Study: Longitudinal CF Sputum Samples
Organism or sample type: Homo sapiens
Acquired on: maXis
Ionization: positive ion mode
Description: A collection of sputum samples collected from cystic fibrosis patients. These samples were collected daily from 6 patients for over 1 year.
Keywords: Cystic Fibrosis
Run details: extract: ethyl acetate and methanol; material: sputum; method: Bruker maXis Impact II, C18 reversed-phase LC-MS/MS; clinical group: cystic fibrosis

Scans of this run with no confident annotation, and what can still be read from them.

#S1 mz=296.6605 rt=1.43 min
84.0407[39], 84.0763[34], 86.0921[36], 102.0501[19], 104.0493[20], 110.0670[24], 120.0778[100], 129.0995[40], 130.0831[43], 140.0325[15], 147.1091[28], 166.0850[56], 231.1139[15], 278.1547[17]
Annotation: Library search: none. Formula: undetermined.

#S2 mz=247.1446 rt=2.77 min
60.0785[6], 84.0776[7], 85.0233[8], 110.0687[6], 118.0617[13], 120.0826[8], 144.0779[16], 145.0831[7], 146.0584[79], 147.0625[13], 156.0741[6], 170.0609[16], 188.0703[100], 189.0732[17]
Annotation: Composition C14H19N2O2+; not identified further. A better scan would help confirm this. Some main peaks are unassigned, so the spectrum may be mixed.

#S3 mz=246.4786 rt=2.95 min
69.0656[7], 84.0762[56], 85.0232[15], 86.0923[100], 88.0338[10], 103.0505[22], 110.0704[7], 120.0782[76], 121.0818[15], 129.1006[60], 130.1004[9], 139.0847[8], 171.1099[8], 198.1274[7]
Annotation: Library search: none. Formula: undetermined.
